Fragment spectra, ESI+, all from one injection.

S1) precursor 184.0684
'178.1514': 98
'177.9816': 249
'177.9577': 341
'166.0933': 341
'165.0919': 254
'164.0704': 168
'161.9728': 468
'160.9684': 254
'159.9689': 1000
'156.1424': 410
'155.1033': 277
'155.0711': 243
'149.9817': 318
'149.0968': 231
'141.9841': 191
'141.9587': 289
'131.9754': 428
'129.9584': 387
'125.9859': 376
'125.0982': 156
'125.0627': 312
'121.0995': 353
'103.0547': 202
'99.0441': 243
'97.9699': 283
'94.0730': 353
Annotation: No annotation. RT 1.2 min.

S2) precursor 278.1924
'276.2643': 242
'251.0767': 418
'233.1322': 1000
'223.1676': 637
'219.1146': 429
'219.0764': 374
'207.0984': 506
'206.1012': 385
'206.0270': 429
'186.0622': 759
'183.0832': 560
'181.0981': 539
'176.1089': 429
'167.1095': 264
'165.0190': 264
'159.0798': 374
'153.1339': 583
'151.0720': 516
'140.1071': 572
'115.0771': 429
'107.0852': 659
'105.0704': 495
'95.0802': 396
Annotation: Ion formula probably C20H24N+. A better scan would help confirm this. Some main peaks are unassigned, so the spectrum may be mixed. RT 3.5 min.

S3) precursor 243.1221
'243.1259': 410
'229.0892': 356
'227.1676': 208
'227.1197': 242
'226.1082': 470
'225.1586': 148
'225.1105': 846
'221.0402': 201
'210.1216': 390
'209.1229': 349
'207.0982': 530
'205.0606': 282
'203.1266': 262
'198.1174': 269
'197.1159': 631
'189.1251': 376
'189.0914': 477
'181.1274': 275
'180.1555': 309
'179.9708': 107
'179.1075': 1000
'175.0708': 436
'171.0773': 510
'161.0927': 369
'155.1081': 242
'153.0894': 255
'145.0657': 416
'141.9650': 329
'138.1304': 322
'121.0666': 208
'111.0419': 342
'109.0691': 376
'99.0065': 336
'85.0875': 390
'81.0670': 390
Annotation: Mass differences fit H2O to 225.1105, CH2O2 to 197.1159, 3 H2O to 189.0914. Likely formula C12H18O5 ([M+H]+, ion C12H19O5+). RT 3.6 min.

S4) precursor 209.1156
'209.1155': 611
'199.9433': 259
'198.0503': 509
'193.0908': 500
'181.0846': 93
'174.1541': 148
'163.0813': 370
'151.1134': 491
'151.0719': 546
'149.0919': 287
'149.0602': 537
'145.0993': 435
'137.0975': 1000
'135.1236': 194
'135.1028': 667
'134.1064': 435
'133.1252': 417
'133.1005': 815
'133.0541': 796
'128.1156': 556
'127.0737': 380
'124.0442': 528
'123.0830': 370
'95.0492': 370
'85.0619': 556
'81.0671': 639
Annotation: Mass differences fit CH2O2 + H2O to 145.0993. Ion formula probably C10H18NaO3+. Another ion of the same compound would help confirm this. RT 3.7 min.

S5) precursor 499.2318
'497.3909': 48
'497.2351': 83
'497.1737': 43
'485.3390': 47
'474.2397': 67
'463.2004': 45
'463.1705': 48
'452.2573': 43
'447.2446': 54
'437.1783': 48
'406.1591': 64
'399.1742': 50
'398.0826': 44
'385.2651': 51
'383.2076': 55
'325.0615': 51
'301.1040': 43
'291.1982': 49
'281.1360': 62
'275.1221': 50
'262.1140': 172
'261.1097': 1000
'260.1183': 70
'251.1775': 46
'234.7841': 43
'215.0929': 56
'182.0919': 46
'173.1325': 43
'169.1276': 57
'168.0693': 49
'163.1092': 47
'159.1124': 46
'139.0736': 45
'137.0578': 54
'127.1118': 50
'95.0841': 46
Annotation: Ion formula probably C26H36NaO8+. A better scan would help confirm this. RT 4.3 min.

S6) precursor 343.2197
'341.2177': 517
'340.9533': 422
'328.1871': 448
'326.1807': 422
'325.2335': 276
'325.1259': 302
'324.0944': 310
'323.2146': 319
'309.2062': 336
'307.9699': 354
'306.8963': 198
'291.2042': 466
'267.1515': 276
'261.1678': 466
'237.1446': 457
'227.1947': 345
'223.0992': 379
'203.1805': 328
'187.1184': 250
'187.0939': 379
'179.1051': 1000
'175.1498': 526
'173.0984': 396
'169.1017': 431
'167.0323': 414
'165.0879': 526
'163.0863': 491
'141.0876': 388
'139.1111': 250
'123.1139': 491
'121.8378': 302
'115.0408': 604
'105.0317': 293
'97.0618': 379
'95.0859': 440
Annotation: Mass differences fit HF to 323.2146. Low-mass fragments fit 169.1017 C13H13+, 95.0859 C7H11+. RT 4.3 min.

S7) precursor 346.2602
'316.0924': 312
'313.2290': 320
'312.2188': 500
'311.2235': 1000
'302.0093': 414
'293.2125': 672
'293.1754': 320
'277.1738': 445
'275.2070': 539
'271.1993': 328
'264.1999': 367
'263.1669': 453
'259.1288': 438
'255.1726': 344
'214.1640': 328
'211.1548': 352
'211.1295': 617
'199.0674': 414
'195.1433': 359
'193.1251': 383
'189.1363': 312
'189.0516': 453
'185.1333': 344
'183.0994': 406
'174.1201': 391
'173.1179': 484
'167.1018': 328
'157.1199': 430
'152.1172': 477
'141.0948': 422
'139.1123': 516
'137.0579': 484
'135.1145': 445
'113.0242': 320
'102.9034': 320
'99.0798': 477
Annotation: Mass differences fit H2O + NH3 to 311.2235. Ion formula probably C18H36NO5+. A better scan would help confirm this. Some main peaks are unassigned, so the spectrum may be mixed. RT 4.6 min.

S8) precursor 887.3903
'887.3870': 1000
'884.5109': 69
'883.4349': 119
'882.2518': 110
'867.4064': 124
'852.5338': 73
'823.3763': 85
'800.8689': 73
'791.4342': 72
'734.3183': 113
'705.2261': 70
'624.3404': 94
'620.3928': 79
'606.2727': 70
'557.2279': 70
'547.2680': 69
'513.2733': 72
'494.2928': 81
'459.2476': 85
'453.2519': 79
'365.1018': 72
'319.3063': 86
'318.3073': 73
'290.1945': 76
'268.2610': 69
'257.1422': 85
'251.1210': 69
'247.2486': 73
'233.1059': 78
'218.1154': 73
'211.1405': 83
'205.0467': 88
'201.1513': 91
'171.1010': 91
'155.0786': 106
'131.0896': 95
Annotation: Mass differences fit CH2O2 + H2O to 823.3763. Ion formula probably C40H64NaO20+. Another ion of the same compound would help confirm this. RT 5.5 min.

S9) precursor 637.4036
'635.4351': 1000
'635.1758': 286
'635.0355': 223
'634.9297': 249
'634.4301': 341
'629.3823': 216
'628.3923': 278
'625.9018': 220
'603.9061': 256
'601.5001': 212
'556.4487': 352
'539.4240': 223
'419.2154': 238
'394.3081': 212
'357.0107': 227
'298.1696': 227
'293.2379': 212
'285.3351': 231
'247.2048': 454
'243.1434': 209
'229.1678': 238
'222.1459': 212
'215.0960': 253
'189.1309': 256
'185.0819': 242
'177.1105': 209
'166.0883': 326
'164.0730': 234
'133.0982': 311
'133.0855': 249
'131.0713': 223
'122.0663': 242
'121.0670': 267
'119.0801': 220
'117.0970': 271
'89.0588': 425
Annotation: Mass differences fit H3PO4 to 539.4240. Low-mass fragments fit 119.0801 C4H11N2O2+, 89.0588 C4H9O2+. Often a marker: 89.0588 (polyethylene glycol unit); isomers are possible. RT 6.5 min.

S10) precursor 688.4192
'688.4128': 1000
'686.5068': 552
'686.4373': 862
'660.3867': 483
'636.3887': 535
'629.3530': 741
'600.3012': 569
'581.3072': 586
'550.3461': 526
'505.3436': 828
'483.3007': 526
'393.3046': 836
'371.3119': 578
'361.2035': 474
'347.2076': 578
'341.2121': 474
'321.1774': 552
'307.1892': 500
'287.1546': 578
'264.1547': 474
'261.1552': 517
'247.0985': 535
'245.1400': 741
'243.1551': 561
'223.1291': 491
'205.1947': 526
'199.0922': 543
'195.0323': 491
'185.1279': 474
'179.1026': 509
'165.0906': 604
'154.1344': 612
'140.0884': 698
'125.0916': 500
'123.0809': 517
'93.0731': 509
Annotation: Mass differences fit C2H4 to 660.3867. Ion formula probably C33H64NNaO10P+. Another ion of the same compound would help confirm this. RT 6.7 min.

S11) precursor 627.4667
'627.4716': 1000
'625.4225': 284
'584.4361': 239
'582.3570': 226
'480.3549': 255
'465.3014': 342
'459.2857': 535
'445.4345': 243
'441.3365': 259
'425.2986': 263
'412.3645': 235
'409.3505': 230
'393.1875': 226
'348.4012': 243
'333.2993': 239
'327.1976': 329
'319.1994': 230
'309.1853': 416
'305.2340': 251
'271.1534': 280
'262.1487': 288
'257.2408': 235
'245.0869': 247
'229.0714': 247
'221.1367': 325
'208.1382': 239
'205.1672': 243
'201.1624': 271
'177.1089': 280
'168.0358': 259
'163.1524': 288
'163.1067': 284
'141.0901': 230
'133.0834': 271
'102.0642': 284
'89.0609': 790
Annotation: Ion formula probably C32H67O11+. A better scan would help confirm this. RT 6.8 min.

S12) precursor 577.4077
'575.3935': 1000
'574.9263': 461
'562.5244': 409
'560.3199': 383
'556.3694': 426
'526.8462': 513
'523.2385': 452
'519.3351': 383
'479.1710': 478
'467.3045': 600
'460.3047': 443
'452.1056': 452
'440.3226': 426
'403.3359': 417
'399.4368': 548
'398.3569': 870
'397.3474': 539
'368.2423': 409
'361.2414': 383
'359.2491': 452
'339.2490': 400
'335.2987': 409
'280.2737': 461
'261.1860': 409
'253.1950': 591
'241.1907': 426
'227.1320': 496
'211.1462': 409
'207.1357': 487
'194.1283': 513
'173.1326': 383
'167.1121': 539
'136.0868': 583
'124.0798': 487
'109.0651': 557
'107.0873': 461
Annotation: Mass differences fit C6H12O6 to 397.3474. Ion formula probably C34H57O7+. A better scan would help confirm this. Some main peaks are unassigned, so the spectrum may be mixed. RT 7.3 min.

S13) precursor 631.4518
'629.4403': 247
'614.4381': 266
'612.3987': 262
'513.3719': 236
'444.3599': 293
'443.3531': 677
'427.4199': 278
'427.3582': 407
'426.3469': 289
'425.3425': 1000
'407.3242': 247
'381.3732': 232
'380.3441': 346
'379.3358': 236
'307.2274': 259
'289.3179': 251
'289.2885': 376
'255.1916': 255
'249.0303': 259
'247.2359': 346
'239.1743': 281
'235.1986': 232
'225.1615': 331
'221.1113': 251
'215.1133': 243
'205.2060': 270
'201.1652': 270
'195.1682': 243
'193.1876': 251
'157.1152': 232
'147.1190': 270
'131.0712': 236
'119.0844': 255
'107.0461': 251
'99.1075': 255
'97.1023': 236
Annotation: Low-mass fragments fit 97.1023 C7H13+. RT 8.2 min.

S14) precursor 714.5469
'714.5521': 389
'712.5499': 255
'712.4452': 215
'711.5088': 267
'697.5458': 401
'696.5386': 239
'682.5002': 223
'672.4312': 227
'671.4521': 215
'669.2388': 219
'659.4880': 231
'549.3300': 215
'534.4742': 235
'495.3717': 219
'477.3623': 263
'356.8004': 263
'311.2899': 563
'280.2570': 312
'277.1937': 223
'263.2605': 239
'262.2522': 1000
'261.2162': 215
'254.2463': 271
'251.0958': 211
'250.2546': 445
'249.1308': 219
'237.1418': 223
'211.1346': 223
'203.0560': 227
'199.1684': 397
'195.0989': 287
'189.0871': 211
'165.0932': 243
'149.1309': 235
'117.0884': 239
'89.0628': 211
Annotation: Mass differences fit H2O to 696.5386. Ion formula probably C40H76NO9+. A better scan would help confirm this. RT 9.0 min.

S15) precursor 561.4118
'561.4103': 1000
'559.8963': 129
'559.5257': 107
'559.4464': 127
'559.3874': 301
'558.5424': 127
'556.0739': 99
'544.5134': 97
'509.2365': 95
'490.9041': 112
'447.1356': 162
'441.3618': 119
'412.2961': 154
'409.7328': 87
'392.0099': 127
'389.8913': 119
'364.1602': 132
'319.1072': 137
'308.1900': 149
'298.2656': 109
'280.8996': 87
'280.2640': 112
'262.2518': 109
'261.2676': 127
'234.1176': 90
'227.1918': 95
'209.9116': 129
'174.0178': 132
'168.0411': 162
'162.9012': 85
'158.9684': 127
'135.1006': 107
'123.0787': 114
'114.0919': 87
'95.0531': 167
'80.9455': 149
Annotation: Low-mass fragments fit 135.1006 C6H15O3+, 114.0919 C6H12NO+. RT 9.4 min.

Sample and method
Species named by the depositors: Homo sapiens
Instrument: maXis
Study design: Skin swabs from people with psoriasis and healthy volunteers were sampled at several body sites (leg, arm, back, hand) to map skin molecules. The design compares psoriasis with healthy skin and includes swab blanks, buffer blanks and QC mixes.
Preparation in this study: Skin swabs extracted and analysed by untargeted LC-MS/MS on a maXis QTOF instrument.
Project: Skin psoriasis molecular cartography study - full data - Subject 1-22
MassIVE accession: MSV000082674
